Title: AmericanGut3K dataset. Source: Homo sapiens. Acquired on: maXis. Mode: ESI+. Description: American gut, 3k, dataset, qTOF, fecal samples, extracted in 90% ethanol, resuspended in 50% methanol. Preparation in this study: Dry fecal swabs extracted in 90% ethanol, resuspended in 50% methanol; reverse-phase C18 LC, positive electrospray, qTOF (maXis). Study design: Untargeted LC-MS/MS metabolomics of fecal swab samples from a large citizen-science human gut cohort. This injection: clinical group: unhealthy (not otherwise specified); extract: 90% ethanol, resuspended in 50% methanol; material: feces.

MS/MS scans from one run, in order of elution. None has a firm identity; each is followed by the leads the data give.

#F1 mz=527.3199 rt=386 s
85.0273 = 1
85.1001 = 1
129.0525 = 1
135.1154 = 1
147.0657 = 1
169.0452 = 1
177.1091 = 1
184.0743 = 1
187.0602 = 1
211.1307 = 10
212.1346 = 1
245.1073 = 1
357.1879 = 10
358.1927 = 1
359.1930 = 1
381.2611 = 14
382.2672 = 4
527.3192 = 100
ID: Likely Rha-C10-C10, CCCCCCCC(CC(=O)O)OC(=O)CC(CCCCCCC)OC1OC(C)C(O)C(O)C1O or a close isomer (C26H48O9, [M+Na]+). Likely class: Fatty Acyls. Estimated probability 0.80.
Structure candidates for C26H48O9 [M+Na]+, most likely first: 80% Rha-C10-C10, CCCCCCCC(CC(=O)O)OC(=O)CC(CCCCCCC)OC1OC(C)C(O)C(O)C1O; 20% none of these
Peaks: 85.1001: C6H13+; 129.0525: C4H10NaO3+; 147.0657: C6H11O4+; 187.0602: C8H11O5+; 211.1307: C10H20NaO3+; 357.1879: C16H30NaO7+; 381.2611: C20H38NaO5+; 527.3192: precursor

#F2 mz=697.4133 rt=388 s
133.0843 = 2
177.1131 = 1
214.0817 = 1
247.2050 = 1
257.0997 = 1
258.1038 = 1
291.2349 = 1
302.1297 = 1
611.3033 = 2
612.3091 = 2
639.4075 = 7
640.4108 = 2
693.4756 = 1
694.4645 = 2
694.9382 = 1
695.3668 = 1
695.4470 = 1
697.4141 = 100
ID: Ion formula probably C35H62NaO12+. This ion alone may not settle the call. Estimated probability 0.69.
Peaks: 247.2050: C17H27O+; 257.0997: C10H18NaO6+; 302.1297: C21H18O2+•; 611.3033: C29H48NaO12+; 612.3091: C29H49NaO12+•; 697.4141: precursor

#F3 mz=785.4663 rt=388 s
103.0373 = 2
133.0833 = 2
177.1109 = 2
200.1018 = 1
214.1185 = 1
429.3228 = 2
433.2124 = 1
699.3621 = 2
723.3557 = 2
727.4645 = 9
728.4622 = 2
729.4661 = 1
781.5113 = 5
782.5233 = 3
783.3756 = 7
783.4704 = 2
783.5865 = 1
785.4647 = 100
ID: Ion formula probably C39H70NaO14+. This ion alone may not settle the call.

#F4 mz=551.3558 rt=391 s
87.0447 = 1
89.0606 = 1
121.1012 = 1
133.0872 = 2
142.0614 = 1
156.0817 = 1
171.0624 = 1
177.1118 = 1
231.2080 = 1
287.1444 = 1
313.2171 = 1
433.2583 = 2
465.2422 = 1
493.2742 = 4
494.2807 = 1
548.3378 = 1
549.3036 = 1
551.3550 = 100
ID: Ion formula probably C31H51O8+. A better scan would help confirm this.

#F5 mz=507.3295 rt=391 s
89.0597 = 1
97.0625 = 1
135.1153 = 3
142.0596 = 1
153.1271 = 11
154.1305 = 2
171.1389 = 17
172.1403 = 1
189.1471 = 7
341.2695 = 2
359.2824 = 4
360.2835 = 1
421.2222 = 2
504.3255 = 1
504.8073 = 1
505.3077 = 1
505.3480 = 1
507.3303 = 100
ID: The ion is C27H48NaO7+. A better scan would help confirm this.

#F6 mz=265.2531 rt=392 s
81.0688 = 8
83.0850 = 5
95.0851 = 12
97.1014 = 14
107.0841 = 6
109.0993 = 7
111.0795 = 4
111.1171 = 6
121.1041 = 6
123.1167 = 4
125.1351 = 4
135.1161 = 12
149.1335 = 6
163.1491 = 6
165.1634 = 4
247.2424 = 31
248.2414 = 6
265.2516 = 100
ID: The ion is C18H33O+. Likely class: Fatty Acyls. Estimated probability 1.00.
Peaks: 81.0688: C6H9+; 83.0850: C6H11+; 95.0851: C7H11+; 97.1014: C7H13+; 111.0795: C7H11O+; 111.1171: C8H15+; 123.1167: C9H15+; 135.1161: C10H15+; 165.1634: C12H21+; 247.2424: C18H31+; 265.2516: precursor

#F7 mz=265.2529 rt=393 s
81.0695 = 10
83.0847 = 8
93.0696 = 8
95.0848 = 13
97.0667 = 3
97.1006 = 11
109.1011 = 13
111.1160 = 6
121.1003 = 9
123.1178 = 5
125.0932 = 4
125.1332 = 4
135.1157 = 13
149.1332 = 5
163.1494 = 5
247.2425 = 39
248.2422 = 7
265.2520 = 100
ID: Ion C18H33O+, likely [M+H-H2O]+ of C18H34O2; structure open. Likely class: Fatty Acyls. Estimated probability 0.81.
Peaks: 81.0695: C6H9+; 83.0847: C6H11+; 93.0696: C7H9+; 95.0848: C7H11+; 97.1006: C7H13+; 109.1011: C8H13+; 111.1160: C8H15+; 121.1003: C9H13+; 125.1332: C9H17+; 135.1157: C10H15+; 149.1332: C11H17+; 247.2425: C18H31+; 265.2520: precursor

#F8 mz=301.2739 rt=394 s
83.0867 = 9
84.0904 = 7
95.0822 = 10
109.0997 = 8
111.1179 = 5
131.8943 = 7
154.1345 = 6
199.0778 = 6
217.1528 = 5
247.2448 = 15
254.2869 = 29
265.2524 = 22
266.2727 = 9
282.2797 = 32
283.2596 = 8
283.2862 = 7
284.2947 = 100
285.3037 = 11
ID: Ion formula probably C18H37O3+. Some main peaks are unassigned, so the spectrum may be mixed.

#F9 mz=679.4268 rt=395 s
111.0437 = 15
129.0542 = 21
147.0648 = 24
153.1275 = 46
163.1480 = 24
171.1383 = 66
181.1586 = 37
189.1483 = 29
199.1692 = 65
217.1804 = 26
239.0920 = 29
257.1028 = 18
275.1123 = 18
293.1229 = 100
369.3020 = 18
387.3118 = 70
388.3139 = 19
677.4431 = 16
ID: [M+H]+ of C34H62O13; a weak lead is CCCCCCCCCC(CC(=O)OC(CCCCCCC)CC(=O)O)OC1OC(C)C(O)C(O)C1OC1OC(C)C(O)C(O)C1O or something close to it. Likely class: Fatty Acyls. Estimated probability 0.52.
Structure candidates for C34H62O13 [M+H]+, most likely first: 18% CCCCCCCCCC(CC(=O)OC(CCCCCCC)CC(=O)O)OC1OC(C)C(O)C(O)C1OC1OC(C)C(O)C(O)C1O; 14% CCCCCCCCCC(CC(=O)O)OC(=O)CC(CCCCCCC)OC1OC(C)C(O)C(O)C1OC1OC(C)C(O)C(O)C1O; 68% none of these
Peaks: 111.0437: C6H7O2+; 129.0542: C6H9O3+; 147.0648: C6H11O4+; 153.1275: C10H17O+; 163.1480: C12H19+; 171.1383: C10H19O2+; 181.1586: C12H21O+; 189.1483: C10H21O3+; 199.1692: C12H23O2+; 217.1804: C12H25O3+; 239.0920: C12H15O5+; 275.1123: C12H19O7+; 293.1229: C12H21O8+

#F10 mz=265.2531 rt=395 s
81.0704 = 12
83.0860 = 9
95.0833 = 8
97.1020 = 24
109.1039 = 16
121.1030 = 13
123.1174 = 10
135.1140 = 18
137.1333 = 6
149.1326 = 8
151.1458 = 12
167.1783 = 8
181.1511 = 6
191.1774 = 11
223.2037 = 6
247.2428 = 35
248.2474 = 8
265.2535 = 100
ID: The ion is C18H33O+. Likely class: Fatty Acyls. A better scan would help confirm this. Estimated probability 0.98.
Peaks: 81.0704: C6H9+; 83.0860: C6H11+; 97.1020: C7H13+; 123.1174: C9H15+; 137.1333: C10H17+; 149.1326: C11H17+; 167.1783: C12H23+; 247.2428: C18H31+; 265.2535: precursor

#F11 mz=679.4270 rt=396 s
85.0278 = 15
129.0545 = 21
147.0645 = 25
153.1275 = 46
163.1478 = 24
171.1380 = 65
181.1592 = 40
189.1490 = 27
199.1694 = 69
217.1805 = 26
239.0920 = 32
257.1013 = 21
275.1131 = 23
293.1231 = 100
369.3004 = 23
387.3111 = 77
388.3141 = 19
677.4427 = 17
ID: [M+H]+ of C34H62O13; a weak lead is CCCCCCCCCC(CC(=O)OC(CCCCCCC)CC(=O)O)OC1OC(C)C(O)C(O)C1OC1OC(C)C(O)C(O)C1O or something close to it. Likely class: Fatty Acyls. Estimated probability 0.52.
Structure candidates for C34H62O13 [M+H]+, most likely first: 18% CCCCCCCCCC(CC(=O)OC(CCCCCCC)CC(=O)O)OC1OC(C)C(O)C(O)C1OC1OC(C)C(O)C(O)C1O; 14% CCCCCCCCCC(CC(=O)O)OC(=O)CC(CCCCCCC)OC1OC(C)C(O)C(O)C1OC1OC(C)C(O)C(O)C1O; 68% none of these
Peaks: 85.0278: C4H5O2+; 129.0545: C6H9O3+; 147.0645: C6H11O4+; 153.1275: C10H17O+; 163.1478: C12H19+; 171.1380: C10H19O2+; 181.1592: C12H21O+; 189.1490: C10H21O3+; 199.1694: C12H23O2+; 217.1805: C12H25O3+; 239.0920: C12H15O5+; 257.1013: C12H17O6+; 275.1131: C12H19O7+; 293.1231: C12H21O8+; 369.3004: C22H41O4+; 387.3111: C22H43O5+

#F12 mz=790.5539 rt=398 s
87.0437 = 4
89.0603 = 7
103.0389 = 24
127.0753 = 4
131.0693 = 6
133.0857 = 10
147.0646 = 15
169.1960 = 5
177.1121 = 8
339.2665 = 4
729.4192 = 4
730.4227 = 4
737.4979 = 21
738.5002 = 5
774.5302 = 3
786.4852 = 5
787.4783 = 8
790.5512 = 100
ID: Ion formula probably C38H80NO15+. A better scan would help confirm this.

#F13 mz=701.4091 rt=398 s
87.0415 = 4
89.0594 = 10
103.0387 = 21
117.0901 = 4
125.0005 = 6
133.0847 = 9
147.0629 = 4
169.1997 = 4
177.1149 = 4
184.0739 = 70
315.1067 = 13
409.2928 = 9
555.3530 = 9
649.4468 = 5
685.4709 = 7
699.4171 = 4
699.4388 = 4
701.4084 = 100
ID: Low-mass fragments fit 103.0387 C4H7O3+, 89.0594 C4H9O2+.

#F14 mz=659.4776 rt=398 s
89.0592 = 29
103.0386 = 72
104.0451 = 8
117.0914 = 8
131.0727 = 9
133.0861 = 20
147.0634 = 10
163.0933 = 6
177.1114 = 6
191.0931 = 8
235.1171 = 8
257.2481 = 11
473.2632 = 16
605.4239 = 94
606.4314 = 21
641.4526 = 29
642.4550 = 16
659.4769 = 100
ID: Low-mass fragments fit 133.0861 C6H13O3+, 117.0914 C6H13O2+, 103.0386 C4H7O3+, 89.0592 C4H9O2+. Possible markers: 133.0861 (polyethylene glycol unit), 89.0592 (polyethylene glycol unit).

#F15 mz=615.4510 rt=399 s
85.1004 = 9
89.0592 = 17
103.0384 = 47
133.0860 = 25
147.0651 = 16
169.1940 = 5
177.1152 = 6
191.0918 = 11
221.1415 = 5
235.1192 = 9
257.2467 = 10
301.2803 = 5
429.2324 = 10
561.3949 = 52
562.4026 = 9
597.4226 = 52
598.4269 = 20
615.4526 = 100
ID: Low-mass fragments fit 147.0651 C6H11O4+, 133.0860 C6H13O3+, 103.0384 C4H7O3+, 89.0592 C4H9O2+. Possible markers: 133.0860 (polyethylene glycol unit), 89.0592 (polyethylene glycol unit).

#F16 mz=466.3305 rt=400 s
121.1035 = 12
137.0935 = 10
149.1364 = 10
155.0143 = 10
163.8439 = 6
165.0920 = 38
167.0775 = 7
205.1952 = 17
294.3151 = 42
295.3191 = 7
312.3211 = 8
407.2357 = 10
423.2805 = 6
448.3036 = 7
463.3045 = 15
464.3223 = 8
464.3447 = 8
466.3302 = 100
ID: The ion is C23H49NO6P+. A better scan would help confirm this.

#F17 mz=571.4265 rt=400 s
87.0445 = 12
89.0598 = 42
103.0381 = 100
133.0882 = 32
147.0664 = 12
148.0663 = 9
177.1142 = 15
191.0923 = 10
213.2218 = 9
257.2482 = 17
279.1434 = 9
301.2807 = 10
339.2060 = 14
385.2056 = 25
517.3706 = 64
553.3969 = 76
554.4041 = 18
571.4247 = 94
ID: Low-mass fragments fit 147.0664 C7H7N4+, 89.0598 C4H9O2+. Possible markers: 89.0598 (polyethylene glycol unit).

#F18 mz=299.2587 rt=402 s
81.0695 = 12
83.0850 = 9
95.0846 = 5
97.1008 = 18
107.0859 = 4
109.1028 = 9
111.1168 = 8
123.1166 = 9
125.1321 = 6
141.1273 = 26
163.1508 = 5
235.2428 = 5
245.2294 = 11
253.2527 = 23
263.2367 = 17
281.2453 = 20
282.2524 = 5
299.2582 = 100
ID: Ion C18H35O3+, likely [M+H]+ of C18H34O3; structure open. Estimated probability 0.87.
Structure candidates for C18H34O3 [M+H]+, most likely first: 26% 10-Oxooctadecanoic acid, CCCCCCCCC(=O)CCCCCCCCC(=O)O; 5% FA 18:1+1O, CCCCCCCCC1OC1CCCCCCCC(=O)O; 69% none of these
Peaks: 81.0695: C6H9+; 83.0850: C6H11+; 95.0846: C7H11+; 97.1008: C7H13+; 107.0859: C8H11+; 111.1168: C8H15+; 123.1166: C9H15+; 125.1321: C9H17+; 141.1273: C9H17O+; 253.2527: C17H33O+; 263.2367: C18H31O+; 299.2582: precursor

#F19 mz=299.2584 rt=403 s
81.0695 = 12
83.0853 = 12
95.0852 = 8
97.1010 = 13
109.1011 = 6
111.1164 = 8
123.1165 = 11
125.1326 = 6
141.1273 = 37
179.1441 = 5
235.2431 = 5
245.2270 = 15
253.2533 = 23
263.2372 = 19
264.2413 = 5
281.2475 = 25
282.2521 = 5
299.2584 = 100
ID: Ion C18H35O3+, likely [M+H]+ of C18H34O3; structure open. Likely class: Fatty Acyls. Estimated probability 0.89.
Structure candidates for C18H34O3 [M+H]+, most likely first: 26% 10-Oxooctadecanoic acid, CCCCCCCCC(=O)CCCCCCCCC(=O)O; 5% FA 18:1+1O, CCCCCCCCC1OC1CCCCCCCC(=O)O; 69% none of these
Peaks: 81.0695: C6H9+; 83.0853: C6H11+; 95.0852: C7H11+; 97.1010: C7H13+; 109.1011: C8H13+; 111.1164: C8H15+; 123.1165: C9H15+; 125.1326: C9H17+; 141.1273: C9H17O+; 245.2270: C18H29+; 253.2533: C17H33O+; 263.2372: C18H31O+; 281.2475: C18H33O2+; 299.2584: precursor

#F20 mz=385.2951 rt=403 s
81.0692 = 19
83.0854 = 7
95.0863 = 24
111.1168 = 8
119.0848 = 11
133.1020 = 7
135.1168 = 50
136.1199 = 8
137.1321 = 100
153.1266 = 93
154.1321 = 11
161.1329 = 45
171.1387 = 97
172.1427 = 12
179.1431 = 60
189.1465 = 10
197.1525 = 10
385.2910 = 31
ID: Ion formula probably C22H41O5+. Estimated probability 0.72.
Peaks: 81.0692: C6H9+; 83.0854: C6H11+; 95.0863: C7H11+; 111.1168: C8H15+; 119.0848: C9H11+; 133.1020: C10H13+; 135.1168: C10H15+; 137.1321: C10H17+; 153.1266: C10H17O+; 161.1329: C12H17+; 171.1387: C10H19O2+; 179.1431: C12H19O+; 197.1525: C12H21O2+; 385.2910: precursor

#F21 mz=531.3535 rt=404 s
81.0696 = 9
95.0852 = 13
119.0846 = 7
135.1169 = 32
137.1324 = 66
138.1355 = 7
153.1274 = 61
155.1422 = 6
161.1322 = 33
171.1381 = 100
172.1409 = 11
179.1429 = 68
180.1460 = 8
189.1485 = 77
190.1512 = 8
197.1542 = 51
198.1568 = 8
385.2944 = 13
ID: Ion C28H51O9+, likely [M+H]+ of C28H50O9; structure open. Likely class: Fatty Acyls. Estimated probability 0.94.
Structure candidates for C28H50O9 [M+H]+, most likely first: 30% CCCCCCC=CCC(CC(=O)OC(CCCCCCC)CC(=O)O)OC1OC(C)C(O)C(O)C1O; 5% CCCCCCC=CCC(CC(=O)O)OC(=O)CC(CCCCCCC)OC1OC(C)C(O)C(O)C1O (in silico); 65% none of these
Peaks: 81.0696: C6H9+; 95.0852: C7H11+; 119.0846: C9H11+; 135.1169: C10H15+; 137.1324: C10H17+; 153.1274: C10H17O+; 155.1422: C10H19O+; 161.1322: C12H17+; 171.1381: C10H19O2+; 179.1429: C12H19O+; 189.1485: C10H21O3+; 197.1542: C12H21O2+; 385.2944: C22H41O5+

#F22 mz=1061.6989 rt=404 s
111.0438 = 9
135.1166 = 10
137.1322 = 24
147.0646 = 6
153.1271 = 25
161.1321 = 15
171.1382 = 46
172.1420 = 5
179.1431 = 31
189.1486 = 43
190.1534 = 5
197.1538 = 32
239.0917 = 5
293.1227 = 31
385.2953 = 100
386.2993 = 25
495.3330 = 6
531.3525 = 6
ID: Ion C56H101O18+, likely [2M+H]+ of C28H50O9; structure open. Likely class: Fatty Acyls. This ion alone may not settle the call. Estimated probability 0.85.
Peaks: 111.0438: C6H7O2+; 135.1166: C10H15+; 137.1322: C10H17+; 147.0646: C6H11O4+; 153.1271: C10H17O+; 161.1321: C12H17+; 171.1382: C10H19O2+; 179.1431: C12H19O+; 189.1486: C10H21O3+; 197.1538: C12H21O2+; 239.0917: C12H15O5+; 293.1227: C12H21O8+; 385.2953: C22H41O5+

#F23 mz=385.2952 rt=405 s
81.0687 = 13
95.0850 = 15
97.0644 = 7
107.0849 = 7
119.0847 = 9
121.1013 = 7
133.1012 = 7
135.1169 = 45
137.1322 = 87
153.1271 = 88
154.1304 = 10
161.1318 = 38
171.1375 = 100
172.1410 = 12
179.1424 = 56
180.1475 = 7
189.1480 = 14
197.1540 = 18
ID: Ion formula probably C22H41O5+. Estimated probability 0.72.
Peaks: 95.0850: C7H11+; 97.0644: C6H9O+; 107.0849: C8H11+; 119.0847: C9H11+; 121.1013: C9H13+; 133.1012: C10H13+; 135.1169: C10H15+; 137.1322: C10H17+; 153.1271: C10H17O+; 161.1318: C12H17+; 171.1375: C10H19O2+; 179.1424: C12H19O+; 189.1480: C10H21O3+; 197.1540: C12H21O2+

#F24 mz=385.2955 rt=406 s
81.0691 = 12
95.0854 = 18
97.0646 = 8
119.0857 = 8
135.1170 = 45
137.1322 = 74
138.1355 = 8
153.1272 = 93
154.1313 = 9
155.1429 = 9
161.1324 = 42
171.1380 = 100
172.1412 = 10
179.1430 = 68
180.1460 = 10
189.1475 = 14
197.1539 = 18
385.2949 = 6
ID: Ion formula probably C22H41O5+. Estimated probability 0.53.
Peaks: 81.0691: C6H9+; 95.0854: C7H11+; 97.0646: C6H9O+; 119.0857: C9H11+; 135.1170: C10H15+; 137.1322: C10H17+; 153.1272: C10H17O+; 155.1429: C10H19O+; 161.1324: C12H17+; 171.1380: C10H19O2+; 179.1430: C12H19O+; 189.1475: C10H21O3+; 197.1539: C12H21O2+; 385.2949: precursor

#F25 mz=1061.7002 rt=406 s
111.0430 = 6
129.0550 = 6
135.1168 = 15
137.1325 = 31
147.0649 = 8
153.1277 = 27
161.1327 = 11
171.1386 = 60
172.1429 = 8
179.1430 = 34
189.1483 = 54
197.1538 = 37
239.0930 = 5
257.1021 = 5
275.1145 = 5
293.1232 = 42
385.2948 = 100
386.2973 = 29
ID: Ion C56H101O18+, likely [2M+H]+ of C28H50O9; structure open. This ion alone may not settle the call. Estimated probability 0.82.
Peaks: 111.0430: C6H7O2+; 129.0550: C6H9O3+; 135.1168: C10H15+; 137.1325: C10H17+; 147.0649: C6H11O4+; 153.1277: C10H17O+; 161.1327: C12H17+; 171.1386: C10H19O2+; 179.1430: C12H19O+; 189.1483: C10H21O3+; 197.1538: C12H21O2+; 257.1021: C12H17O6+; 293.1232: C12H21O8+; 385.2948: C22H41O5+
